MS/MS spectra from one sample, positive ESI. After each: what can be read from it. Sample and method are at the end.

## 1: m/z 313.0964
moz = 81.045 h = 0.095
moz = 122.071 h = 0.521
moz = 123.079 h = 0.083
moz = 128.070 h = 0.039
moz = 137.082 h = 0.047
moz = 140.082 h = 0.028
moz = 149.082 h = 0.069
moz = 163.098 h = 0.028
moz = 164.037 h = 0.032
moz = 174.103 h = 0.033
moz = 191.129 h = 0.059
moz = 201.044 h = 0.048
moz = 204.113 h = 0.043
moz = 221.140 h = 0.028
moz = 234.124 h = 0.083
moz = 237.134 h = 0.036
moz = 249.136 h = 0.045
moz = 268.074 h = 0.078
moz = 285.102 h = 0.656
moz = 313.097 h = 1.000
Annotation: Tentative composition C12H17N4O4S+. Another ion of the same compound would help confirm this. Elutes at 72 s.
Annotated peaks: 313.097 precursor; 285.102 C11H17N4O3S+ (CO lost); 268.074 C11H14N3O3S+ (CH3NO lost); 237.134 C11H17N4O2+ (CO2S lost); 234.124 C12H16N3O2+ (HNO2S lost); 221.140 C11H17N4O+ (CO3S lost); 204.113 C11H14N3O+ (CH3NO3S lost); 201.044 C6H9N4O2S+ (C6H8O2 lost); 191.129 C10H15N4+ (C2H2O4S lost); 174.103 C10H12N3+ (C2H5NO4S lost); 164.037 C5H10NO3S+ (C7H7N3O lost); 163.098 C8H11N4+ (C4H6O4S lost); 149.082 C7H9N4+ (C5H8O4S lost); 140.082 C6H10N3O+ (C6H7NO3S lost); 137.082 C6H9N4+ (C6H8O4S lost); 128.070 C6H10NO2+ (C6H7N3O2S lost); 123.079 C6H9N3+•; 122.071 C6H8N3+ (C6H9NO4S lost); 81.045 C4H5N2+

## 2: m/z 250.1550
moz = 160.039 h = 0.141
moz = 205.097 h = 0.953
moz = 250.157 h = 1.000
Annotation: Losses from the precursor: C2H7N to 205.097. Tentative formulas, best first: C13H20N3O2+ (58% of fragment height). If right, neutral C13H19N3O2, [M+H]+. Elutes at 79 s.

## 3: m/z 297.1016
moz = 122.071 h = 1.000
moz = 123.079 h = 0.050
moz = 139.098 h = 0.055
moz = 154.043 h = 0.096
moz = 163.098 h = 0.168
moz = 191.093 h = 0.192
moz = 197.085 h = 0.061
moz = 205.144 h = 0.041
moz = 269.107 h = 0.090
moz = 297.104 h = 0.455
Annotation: Likely formula C12H16N4O3S ([M+H]+, ion C12H17N4O3S+). Elutes at 82 s.
Annotated peaks: 297.104 precursor; 269.107 C11H17N4O2S+ (CO lost); 205.144 C11H17N4+ (CO3S lost); 197.085 C8H13N4S+ (C4H4O3 lost); 191.093 C9H11N4O+ (C3H6O2S lost); 163.098 C8H11N4+ (C4H6O3S lost); 154.043 C6H8N3S+ (C6H9NO3 lost); 139.098 C6H11N4+ (C6H6O3S lost); 122.071 C6H8N3+ (C6H9NO3S lost)

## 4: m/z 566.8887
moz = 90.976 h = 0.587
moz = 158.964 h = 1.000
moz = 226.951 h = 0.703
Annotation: Reads as inorganic or metal-containing ion. Elutes at 44 s.

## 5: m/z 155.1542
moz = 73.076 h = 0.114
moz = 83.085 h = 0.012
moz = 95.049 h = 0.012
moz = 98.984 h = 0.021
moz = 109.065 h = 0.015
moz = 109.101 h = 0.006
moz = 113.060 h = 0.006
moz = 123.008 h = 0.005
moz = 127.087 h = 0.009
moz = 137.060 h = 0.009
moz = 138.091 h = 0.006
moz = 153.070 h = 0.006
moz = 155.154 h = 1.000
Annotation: Likely formula C9H18N2 ([M+H]+, ion C9H19N2+). Elutes at 85 s.
Annotated peaks: 155.154 precursor; 109.101 C8H13+ (CH6N2 lost); 83.085 C6H11+ (C3H8N2 lost); 73.076 C3H9N2+ (C6H10 lost)
Candidates for C9H18N2 [M+H]+, with the chance of each: N'-cyclohexyl-N,N-dimethylmethanimidamide, CN(C)C=NC1CCCCC1 0.07; N'-cyclohexylpropanimidamide, CCC(N)=NC1CCCCC1 0.03; not listed 0.90

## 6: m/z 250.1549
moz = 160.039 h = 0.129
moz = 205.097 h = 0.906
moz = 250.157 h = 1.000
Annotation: Losses from the precursor: C2H7N to 205.097. Tentative formulas, best first: C13H20N3O2+ (67% of fragment height). If right, neutral C13H19N3O2, [M+H]+. Elutes at 88 s.

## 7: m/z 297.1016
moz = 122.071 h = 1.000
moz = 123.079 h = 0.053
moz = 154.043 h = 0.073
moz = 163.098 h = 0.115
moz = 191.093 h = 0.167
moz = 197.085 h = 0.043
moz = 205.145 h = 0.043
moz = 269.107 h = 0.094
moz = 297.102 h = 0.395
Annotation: Likely formula C12H16N4O3S ([M+H]+, ion C12H17N4O3S+). Elutes at 81 s.
Annotated peaks: 297.102 precursor; 269.107 C11H17N4O2S+ (CO lost); 205.145 C11H17N4+ (CO3S lost); 197.085 C8H13N4S+ (C4H4O3 lost); 191.093 C9H11N4O+ (C3H6O2S lost); 163.098 C8H11N4+ (C4H6O3S lost); 154.043 C6H8N3S+ (C6H9NO3 lost); 122.071 C6H8N3+ (C6H9NO3S lost)

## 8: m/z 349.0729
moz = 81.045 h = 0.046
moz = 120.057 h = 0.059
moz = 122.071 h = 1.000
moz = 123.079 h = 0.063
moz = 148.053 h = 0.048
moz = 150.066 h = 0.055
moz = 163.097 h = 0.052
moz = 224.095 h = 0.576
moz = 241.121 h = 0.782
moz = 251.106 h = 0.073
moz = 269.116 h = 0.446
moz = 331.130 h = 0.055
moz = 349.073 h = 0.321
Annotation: Losses from the precursor: SO3 to 269.116. Low-mass fragments fit 122.071 C6H8N3+. Elutes at 81 s.

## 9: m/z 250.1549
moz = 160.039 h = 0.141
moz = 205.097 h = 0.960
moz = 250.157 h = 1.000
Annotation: Losses from the precursor: C2H7N to 205.097. Tentative formulas, best first: C13H20N3O2+ (60% of fragment height). If right, neutral C13H19N3O2, [M+H]+. Elutes at 88 s.

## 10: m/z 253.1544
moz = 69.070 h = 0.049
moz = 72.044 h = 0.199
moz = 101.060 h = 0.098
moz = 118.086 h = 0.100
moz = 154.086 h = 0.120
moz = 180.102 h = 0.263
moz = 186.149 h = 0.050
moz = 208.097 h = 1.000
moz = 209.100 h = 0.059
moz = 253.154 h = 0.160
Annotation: Likely formula C13H20N2O3 ([M+H]+, ion C13H21N2O3+). Elutes at 49 s.
Annotated peaks: 253.154 precursor; 208.097 C11H14NO3+ (C2H7N lost); 186.149 C10H20NO2+ (C3HNO lost); 180.102 C10H14NO2+ (C3H7NO lost); 154.086 C8H12NO2+ (C5H9NO lost); 118.086 C5H12NO2+ (C8H9NO lost); 101.060 C5H9O2+ (C8H12N2O lost); 72.044 C3H6NO+ (C10H15NO2 lost); 69.070 C5H9+ (C8H12N2O3 lost)
Candidates for C13H20N2O3 [M+H]+, with the chance of each: COc1ccc(OC(=O)N(C)C)c(CN(C)C)c1 0.06; COc1ccc(CN(C)C)c(OC(=O)N(C)C)c1 0.04; not listed 0.90

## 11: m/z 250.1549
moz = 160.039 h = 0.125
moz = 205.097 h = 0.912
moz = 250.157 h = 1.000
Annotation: Losses from the precursor: C2H7N to 205.097. Tentative formulas, best first: C13H20N3O2+ (50% of fragment height). Elutes at 56 s.

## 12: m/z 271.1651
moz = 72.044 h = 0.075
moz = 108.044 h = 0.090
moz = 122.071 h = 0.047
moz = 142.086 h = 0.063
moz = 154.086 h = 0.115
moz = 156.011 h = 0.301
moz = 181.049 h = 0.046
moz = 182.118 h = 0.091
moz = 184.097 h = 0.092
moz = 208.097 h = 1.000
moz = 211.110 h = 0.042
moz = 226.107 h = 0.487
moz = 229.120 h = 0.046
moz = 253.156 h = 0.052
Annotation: Likely formula C13H22N2O4 ([M+H]+, ion C13H23N2O4+). This scan alone may not settle the call. Elutes at 81 s.
Annotated peaks: 226.107 C11H16NO4+ (C2H7N lost); 208.097 C11H14NO3+ (C2H9NO lost); 184.097 C9H14NO3+ (C4H9NO lost); 182.118 C10H16NO2+ (C3H7NO2 lost); 154.086 C8H12NO2+ (C5H11NO2 lost); 142.086 C7H12NO2+ (C6H11NO2 lost); 108.044 C6H6NO+ (C7H17NO3 lost); 72.044 C3H6NO+ (C10H17NO3 lost)

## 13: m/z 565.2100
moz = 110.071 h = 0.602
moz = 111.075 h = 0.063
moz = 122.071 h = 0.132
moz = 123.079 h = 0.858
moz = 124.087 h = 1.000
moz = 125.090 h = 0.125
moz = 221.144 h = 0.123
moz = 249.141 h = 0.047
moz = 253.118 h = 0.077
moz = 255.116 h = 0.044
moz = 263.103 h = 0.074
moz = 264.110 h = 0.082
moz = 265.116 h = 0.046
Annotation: Low-mass fragments fit 124.087 C6H10N3+, 122.071 C6H8N3+, 110.071 C5H8N3+. Often a marker: 110.071 (histidine immonium); isomers are possible. Elutes at 64 s.

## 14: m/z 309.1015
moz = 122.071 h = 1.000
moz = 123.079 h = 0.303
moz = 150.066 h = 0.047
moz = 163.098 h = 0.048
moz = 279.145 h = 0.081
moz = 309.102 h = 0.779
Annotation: Tentatively cycotiamine, CC(=C1CCOC(=O)S1)N(C=O)Cc1cnc(C)nc1N (C13H16N4O3S, [M+H]+). Elutes at 78 s.
Annotated peaks: 309.102 precursor; 163.098 C8H11N4+ (C5H6O3S lost); 150.066 C7H8N3O+ (C6H9NO2S lost); 123.079 C6H9N3+•; 122.071 C6H8N3+ (C7H9NO3S lost)
Candidates for C13H16N4O3S [M+H]+, with the chance of each: cycotiamine, CC(=C1CCOC(=O)S1)N(C=O)Cc1cnc(C)nc1N 0.53; not listed 0.47

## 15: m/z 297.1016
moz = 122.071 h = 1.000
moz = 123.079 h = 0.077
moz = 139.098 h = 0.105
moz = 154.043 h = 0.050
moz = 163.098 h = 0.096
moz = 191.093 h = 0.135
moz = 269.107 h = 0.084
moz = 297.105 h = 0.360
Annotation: Likely formula C12H16N4O3S ([M+H]+, ion C12H17N4O3S+). Elutes at 90 s.
Annotated peaks: 297.105 precursor; 269.107 C11H17N4O2S+ (CO lost); 191.093 C9H11N4O+ (C3H6O2S lost); 163.098 C8H11N4+ (C4H6O3S lost); 154.043 C6H8N3S+ (C6H9NO3 lost); 139.098 C6H11N4+ (C6H6O3S lost); 122.071 C6H8N3+ (C6H9NO3S lost)

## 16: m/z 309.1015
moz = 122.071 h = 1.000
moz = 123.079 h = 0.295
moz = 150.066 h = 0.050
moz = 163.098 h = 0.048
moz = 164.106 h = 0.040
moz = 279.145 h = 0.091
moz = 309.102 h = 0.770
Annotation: Tentatively cycotiamine, CC(=C1CCOC(=O)S1)N(C=O)Cc1cnc(C)nc1N (C13H16N4O3S, [M+H]+). Elutes at 87 s.
Annotated peaks: 309.102 precursor; 163.098 C8H11N4+ (C5H6O3S lost); 150.066 C7H8N3O+ (C6H9NO2S lost); 123.079 C6H9N3+•; 122.071 C6H8N3+ (C7H9NO3S lost)
Candidates for C13H16N4O3S [M+H]+, with the chance of each: cycotiamine, CC(=C1CCOC(=O)S1)N(C=O)Cc1cnc(C)nc1N 0.53; not listed 0.47

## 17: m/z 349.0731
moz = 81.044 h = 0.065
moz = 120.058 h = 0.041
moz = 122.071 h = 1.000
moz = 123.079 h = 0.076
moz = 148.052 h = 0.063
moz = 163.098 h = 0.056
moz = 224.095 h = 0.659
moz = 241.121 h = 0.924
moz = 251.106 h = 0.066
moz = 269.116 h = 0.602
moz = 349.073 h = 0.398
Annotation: Losses from the precursor: SO3 to 269.116. Low-mass fragments fit 122.071 C6H8N3+, 81.044 C4H5N2+. Elutes at 90 s.

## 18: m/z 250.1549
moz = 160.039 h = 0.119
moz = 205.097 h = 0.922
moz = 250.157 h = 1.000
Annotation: Losses from the precursor: C2H7N to 205.097. Tentative formulas, best first: C13H20N3O2+ (55% of fragment height). If right, neutral C13H19N3O2, [M+H]+. Elutes at 79 s.

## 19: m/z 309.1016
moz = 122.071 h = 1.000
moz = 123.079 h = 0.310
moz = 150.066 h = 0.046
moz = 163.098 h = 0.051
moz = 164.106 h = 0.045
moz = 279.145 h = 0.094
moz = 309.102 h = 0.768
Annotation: Tentatively cycotiamine, CC(=C1CCOC(=O)S1)N(C=O)Cc1cnc(C)nc1N (C13H16N4O3S, [M+H]+). Elutes at 86 s.
Annotated peaks: 309.102 precursor; 163.098 C8H11N4+ (C5H6O3S lost); 150.066 C7H8N3O+ (C6H9NO2S lost); 123.079 C6H9N3+•; 122.071 C6H8N3+ (C7H9NO3S lost)
Candidates for C13H16N4O3S [M+H]+, with the chance of each: cycotiamine, CC(=C1CCOC(=O)S1)N(C=O)Cc1cnc(C)nc1N 0.53; not listed 0.47

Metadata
Source given for the study: environmental samples
MS platform: Q Exactive
Preparation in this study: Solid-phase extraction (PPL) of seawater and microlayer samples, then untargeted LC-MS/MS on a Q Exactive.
Extract: solid-phase extraction (PPL)
Material: total organic matter
Setting: seaspray mesocosm
Data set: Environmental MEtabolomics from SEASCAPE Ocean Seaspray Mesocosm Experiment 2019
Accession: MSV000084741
